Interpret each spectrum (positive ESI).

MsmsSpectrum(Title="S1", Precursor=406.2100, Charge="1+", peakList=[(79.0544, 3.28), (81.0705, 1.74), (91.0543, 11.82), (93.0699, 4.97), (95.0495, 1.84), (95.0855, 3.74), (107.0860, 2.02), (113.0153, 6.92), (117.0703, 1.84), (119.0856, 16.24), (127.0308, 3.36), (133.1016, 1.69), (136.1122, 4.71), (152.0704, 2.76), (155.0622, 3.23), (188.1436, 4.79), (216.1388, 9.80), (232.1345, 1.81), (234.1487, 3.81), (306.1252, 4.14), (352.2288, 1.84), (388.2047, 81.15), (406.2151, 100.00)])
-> By mass alone: 136.1122 C9H14N+, 119.0856 C9H11+, 93.0699 C7H9+, 91.0543 C7H7+. tR 5.5 min.

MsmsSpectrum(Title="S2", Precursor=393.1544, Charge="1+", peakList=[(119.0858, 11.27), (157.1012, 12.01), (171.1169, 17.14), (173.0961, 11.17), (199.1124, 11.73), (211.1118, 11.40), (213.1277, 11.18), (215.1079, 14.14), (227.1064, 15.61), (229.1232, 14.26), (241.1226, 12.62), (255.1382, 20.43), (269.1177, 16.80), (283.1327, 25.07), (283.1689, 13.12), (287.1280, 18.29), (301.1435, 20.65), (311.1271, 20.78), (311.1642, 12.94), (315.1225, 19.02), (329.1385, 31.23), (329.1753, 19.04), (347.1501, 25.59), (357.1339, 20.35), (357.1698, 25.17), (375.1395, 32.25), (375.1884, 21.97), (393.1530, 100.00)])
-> Likely formula C20H24O8 ([M+H]+, ion C20H25O8+). tR 5.5 min.
Assigned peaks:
  393.1530: C20H25O8+ precursor
  357.1339: C20H21O6+ (loss of 2 H2O)
  347.1501: C19H23O6+ (loss of CH2O2)
  329.1385: C19H21O5+ (loss of CH2O2 + H2O)
  315.1225: C18H19O5+ (loss of C2H6O3)
  311.1271: C19H19O4+ (loss of CH6O4)
  301.1435: C18H21O4+ (loss of C2H4O4)
  287.1280: C17H19O4+
  283.1327: C18H19O3+
  269.1177: C17H17O3+
  255.1382: C17H19O2+
  241.1226: C16H17O2+
  229.1232: C15H17O2+
  227.1064: C15H15O2+
  213.1277: C15H17O+
  211.1118: C15H15O+
  199.1124: C14H15O+
  173.0961: C12H13O+
  171.1169: C13H15+
  157.1012: C12H13+
  119.0858: C9H11+

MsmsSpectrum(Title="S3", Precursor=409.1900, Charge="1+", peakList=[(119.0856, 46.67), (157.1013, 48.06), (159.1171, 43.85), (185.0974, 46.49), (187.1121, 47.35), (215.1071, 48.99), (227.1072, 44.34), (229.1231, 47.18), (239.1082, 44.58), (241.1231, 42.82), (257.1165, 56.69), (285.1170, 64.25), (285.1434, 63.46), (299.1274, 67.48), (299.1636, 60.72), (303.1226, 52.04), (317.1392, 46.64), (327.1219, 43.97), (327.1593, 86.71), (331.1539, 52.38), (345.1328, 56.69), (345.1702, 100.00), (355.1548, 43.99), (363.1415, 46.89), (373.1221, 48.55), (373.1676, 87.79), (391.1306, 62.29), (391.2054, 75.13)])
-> Likely calcium adduct ion: CaC17H36NO5Cl+. tR 5.5 min.

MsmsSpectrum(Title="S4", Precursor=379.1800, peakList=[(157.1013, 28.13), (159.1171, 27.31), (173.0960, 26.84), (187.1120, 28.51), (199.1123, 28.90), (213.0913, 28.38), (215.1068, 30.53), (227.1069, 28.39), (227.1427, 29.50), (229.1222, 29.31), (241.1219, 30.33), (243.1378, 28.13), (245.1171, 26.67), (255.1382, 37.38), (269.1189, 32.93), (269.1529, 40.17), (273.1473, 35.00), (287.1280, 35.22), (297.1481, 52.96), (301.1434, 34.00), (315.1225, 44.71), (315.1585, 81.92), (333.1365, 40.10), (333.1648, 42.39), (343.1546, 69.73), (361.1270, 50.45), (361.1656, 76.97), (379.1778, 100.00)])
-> Likely calcium adduct ion: CaC16H34NO4Cl+. tR 5.5 min.

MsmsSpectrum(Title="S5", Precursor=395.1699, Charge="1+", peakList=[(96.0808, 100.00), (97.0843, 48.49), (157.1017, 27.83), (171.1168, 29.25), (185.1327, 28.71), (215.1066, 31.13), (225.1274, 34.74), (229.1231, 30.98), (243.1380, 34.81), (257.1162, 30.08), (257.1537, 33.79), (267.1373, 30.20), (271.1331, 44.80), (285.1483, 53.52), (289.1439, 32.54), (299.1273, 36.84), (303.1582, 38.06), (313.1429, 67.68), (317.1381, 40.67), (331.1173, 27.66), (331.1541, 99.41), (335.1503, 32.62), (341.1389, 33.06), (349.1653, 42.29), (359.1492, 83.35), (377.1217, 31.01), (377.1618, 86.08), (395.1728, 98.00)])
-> Precursor loses 2 H2O to 359.1492, CH2O2 to 349.1653, 3 H2O to 341.1389, CH2O2 + H2O to 331.1541. By mass alone: 171.1168 C13H15+, 157.1017 C12H13+, 96.0808 C6H10N+. tR 5.5 min.

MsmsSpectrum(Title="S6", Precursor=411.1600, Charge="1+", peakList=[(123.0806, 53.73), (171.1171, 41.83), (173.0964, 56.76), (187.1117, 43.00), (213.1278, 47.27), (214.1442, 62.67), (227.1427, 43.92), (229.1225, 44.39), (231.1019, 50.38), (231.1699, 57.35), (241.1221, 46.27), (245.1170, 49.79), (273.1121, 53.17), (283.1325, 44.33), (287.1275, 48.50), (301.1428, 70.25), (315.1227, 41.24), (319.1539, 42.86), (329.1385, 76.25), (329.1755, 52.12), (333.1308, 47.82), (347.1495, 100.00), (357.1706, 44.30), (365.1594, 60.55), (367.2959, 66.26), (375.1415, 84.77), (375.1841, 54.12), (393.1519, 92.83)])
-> Likely calcium adduct ion: CaC15H33NO7S+. This scan alone may not settle the call. tR 5.6 min.

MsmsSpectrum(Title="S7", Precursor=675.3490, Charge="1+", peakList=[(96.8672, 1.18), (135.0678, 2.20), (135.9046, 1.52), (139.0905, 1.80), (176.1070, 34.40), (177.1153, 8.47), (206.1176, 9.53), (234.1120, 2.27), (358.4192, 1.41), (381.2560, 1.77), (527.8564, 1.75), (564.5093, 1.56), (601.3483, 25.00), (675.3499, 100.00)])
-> Precursor loses C2H2O3 to 601.3483. Candidate ion formulas, none certain: C35H51N2O11+ 0.18. tR 5.6 min.

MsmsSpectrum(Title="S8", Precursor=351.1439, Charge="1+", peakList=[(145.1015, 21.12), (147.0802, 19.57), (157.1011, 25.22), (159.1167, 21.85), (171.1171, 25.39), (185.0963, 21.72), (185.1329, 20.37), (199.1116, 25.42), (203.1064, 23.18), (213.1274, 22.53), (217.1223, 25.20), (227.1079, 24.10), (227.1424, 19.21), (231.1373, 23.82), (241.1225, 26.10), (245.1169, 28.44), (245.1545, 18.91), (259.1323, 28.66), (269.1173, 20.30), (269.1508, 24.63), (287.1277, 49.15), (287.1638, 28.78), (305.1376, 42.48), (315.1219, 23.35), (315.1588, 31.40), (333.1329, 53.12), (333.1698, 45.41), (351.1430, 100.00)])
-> Likely formula C18H22O7 ([M+H]+, ion C18H23O7+). tR 5.7 min.
Assigned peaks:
  351.1430: C18H23O7+ precursor
  333.1329: C18H21O6+ (loss of H2O)
  315.1219: C18H19O5+ (loss of 2 H2O)
  305.1376: C17H21O5+ (loss of CH2O2)
  287.1277: C17H19O4+ (loss of CH2O2 + H2O)
  269.1173: C17H17O3+ (loss of CH6O4)
  259.1323: C16H19O3+ (loss of C2H4O4)
  245.1545: C16H21O2+
  245.1169: C15H17O3+
  241.1225: C16H17O2+
  231.1373: C15H19O2+
  227.1424: C16H19O+
  217.1223: C14H17O2+
  213.1274: C15H17O+
  203.1064: C13H15O2+
  199.1116: C14H15O+
  185.1329: C14H17+
  185.0963: C13H13O+
  171.1171: C13H15+
  159.1167: C12H15+
  157.1011: C12H13+
  147.0802: C10H11O+
  145.1015: C11H13+

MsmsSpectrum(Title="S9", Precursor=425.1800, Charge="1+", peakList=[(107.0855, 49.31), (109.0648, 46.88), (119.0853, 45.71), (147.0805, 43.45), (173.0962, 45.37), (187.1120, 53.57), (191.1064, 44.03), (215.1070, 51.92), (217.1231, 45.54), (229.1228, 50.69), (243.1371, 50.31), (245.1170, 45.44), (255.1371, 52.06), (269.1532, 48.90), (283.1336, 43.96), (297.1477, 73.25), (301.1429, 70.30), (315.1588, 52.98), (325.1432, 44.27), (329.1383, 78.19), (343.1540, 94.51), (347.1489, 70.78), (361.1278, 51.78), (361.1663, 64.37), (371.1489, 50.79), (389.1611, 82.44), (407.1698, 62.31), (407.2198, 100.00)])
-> Tentative composition C21H29O9+. tR 5.7 min.
Assigned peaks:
  407.1698: C21H27O8+ (loss of H2O)
  389.1611: C21H25O7+ (loss of 2 H2O)
  371.1489: C21H23O6+ (loss of 3 H2O)
  361.1663: C20H25O6+ (loss of CH2O2 + H2O)
  361.1278: C19H21O7+ (loss of C2H8O2)
  347.1489: C19H23O6+ (loss of C2H6O3)
  343.1540: C20H23O5+ (loss of CH6O4)
  329.1383: C19H21O5+ (loss of C2H8O4)
  325.1432: C20H21O4+
  315.1588: C19H23O4+
  301.1429: C18H21O4+
  297.1477: C19H21O3+
  283.1336: C18H19O3+
  269.1532: C18H21O2+
  255.1371: C17H19O2+
  245.1170: C15H17O3+
  243.1371: C16H19O2+
  229.1228: C15H17O2+
  217.1231: C14H17O2+
  215.1070: C14H15O2+
  191.1064: C12H15O2+
  187.1120: C13H15O+
  173.0962: C12H13O+
  147.0805: C10H11O+
  119.0853: C9H11+
  109.0648: C7H9O+
  107.0855: C8H11+

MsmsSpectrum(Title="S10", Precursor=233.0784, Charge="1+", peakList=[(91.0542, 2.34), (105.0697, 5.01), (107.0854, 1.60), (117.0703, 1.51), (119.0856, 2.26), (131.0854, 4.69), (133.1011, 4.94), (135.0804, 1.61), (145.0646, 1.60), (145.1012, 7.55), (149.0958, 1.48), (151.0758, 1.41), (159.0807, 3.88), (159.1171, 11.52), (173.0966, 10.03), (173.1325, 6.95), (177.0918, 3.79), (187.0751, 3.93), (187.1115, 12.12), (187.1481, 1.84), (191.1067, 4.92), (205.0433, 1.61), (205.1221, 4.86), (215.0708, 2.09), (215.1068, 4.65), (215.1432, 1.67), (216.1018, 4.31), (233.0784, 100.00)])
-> Likely formula C11H14O4 ([M+Na]+, ion C11H14NaO4+). tR 5.7 min.

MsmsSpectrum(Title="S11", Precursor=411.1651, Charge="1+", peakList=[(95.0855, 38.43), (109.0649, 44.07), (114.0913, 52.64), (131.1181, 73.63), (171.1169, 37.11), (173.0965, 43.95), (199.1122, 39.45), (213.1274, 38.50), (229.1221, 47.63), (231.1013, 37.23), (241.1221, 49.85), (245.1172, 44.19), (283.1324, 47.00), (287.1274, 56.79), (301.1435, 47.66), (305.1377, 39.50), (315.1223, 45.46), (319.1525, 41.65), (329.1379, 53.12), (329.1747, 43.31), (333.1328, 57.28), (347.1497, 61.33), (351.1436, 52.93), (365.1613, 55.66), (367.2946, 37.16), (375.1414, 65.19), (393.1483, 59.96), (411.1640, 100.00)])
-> Composition C20H27O9+; not identified further. tR 5.7 min.
Assigned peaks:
  411.1640: C20H27O9+ precursor
  351.1436: C18H23O7+ (loss of C2H4O2)
  347.1497: C19H23O6+ (loss of CH2O2 + H2O)
  333.1328: C18H21O6+ (loss of C2H6O3)
  329.1379: C19H21O5+ (loss of CH6O4)
  315.1223: C18H19O5+ (loss of C2H8O4)
  305.1377: C17H21O5+
  301.1435: C18H21O4+
  287.1274: C17H19O4+
  283.1324: C18H19O3+
  245.1172: C15H17O3+
  241.1221: C16H17O2+
  231.1013: C14H15O3+
  229.1221: C15H17O2+
  213.1274: C15H17O+
  199.1122: C14H15O+
  173.0965: C12H13O+
  171.1169: C13H15+
  109.0649: C7H9O+
  95.0855: C7H11+

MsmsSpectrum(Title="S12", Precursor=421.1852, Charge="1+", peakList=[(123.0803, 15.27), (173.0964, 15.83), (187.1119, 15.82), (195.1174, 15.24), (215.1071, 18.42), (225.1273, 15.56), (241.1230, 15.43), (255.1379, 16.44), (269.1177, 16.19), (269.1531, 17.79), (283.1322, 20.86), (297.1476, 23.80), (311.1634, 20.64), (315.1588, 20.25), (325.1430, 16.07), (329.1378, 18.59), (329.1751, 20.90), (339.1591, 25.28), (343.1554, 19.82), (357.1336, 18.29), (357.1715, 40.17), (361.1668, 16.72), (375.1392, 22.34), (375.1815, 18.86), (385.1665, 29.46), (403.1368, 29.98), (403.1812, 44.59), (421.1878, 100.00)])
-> Likely formula C22H28O8 ([M+H]+, ion C22H29O8+). tR 5.7 min.
Assigned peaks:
  421.1878: C22H29O8+ precursor
  375.1815: C21H27O6+ (loss of CH2O2)
  357.1336: C20H21O6+ (loss of C2H8O2)
  343.1554: C20H23O5+ (loss of C2H6O3)
  339.1591: C21H23O4+ (loss of CH6O4)
  329.1751: C20H25O4+ (loss of C2H4O4)
  329.1378: C19H21O5+ (loss of C3H8O3)
  325.1430: C20H21O4+ (loss of C2H8O4)
  315.1588: C19H23O4+
  311.1634: C20H23O3+
  297.1476: C19H21O3+
  283.1322: C18H19O3+
  269.1531: C18H21O2+
  269.1177: C17H17O3+
  255.1379: C17H19O2+
  241.1230: C16H17O2+
  225.1273: C16H17O+
  215.1071: C14H15O2+
  195.1174: C15H15+
  187.1119: C13H15O+
  173.0964: C12H13O+
  123.0803: C8H11O+

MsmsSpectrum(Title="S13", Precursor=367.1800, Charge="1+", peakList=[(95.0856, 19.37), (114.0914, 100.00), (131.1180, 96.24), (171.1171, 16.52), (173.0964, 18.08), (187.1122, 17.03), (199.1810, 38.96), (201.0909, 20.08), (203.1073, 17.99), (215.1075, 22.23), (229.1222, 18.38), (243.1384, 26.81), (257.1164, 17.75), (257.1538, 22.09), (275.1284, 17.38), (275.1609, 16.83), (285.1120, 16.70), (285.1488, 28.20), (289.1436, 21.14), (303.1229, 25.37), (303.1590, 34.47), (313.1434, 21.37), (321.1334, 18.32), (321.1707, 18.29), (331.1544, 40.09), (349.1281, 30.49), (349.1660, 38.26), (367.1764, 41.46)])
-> By mass alone: 171.1171 C13H15+, 131.1180 C6H15N2O+, 114.0914 C6H12NO+, 95.0856 C7H11+. tR 5.8 min.

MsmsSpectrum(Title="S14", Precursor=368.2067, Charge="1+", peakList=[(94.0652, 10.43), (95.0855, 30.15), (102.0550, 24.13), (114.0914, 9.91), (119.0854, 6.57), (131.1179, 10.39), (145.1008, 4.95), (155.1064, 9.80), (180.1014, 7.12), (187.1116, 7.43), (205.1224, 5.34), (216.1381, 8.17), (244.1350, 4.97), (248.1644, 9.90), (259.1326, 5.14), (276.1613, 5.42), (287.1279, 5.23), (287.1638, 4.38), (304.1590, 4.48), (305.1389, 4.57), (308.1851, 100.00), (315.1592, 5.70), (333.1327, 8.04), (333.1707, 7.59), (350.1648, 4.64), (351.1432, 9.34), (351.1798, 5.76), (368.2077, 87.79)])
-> Likely formula C19H29NO6 ([M+H]+, ion C19H30NO6+). tR 5.8 min.
Assigned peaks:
  368.2077: C19H30NO6+ precursor
  351.1798: C19H27O6+ (loss of NH3)
  333.1707: C19H25O5+ (loss of H2O + NH3)
  315.1592: C19H23O4+ (loss of 2 H2O + NH3)
  308.1851: C17H26NO4+ (loss of C2H4O2)
  305.1389: C17H21O5+ (loss of C2H9NO)
  287.1638: C18H23O3+ (loss of CH7NO3)
  287.1279: C17H19O4+ (loss of C2H11NO2)
  259.1326: C16H19O3+
  248.1644: C15H22NO2+
  216.1381: C14H18NO+
  205.1224: C13H17O2+
  187.1116: C13H15O+
  180.1014: C10H14NO2+
  155.1064: C9H15O2+
  145.1008: C11H13+
  119.0854: C9H11+
  114.0914: C6H12NO+
  102.0550: C4H8NO2+
  95.0855: C7H11+
  94.0652: C6H8N+

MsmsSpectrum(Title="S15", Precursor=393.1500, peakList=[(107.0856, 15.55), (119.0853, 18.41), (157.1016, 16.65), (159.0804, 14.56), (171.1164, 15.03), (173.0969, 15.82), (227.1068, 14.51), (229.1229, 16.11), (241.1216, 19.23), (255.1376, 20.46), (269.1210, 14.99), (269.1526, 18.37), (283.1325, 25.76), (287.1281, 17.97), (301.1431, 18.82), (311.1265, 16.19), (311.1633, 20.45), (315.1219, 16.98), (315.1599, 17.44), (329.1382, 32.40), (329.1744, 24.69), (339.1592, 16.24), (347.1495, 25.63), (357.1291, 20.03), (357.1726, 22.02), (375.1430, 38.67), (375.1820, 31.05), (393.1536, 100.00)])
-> Likely calcium adduct ion: CaC15H31NO6S+. tR 5.8 min.

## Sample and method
Source given for the study: environmental samples
MS platform: Q Exactive
Study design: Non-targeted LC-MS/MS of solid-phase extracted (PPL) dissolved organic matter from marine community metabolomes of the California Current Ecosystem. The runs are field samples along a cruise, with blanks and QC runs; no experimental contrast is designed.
Latitude and longitude as deposited: 34.85 N, 121.55 W
Material: seawater dissolved organic matter
Method: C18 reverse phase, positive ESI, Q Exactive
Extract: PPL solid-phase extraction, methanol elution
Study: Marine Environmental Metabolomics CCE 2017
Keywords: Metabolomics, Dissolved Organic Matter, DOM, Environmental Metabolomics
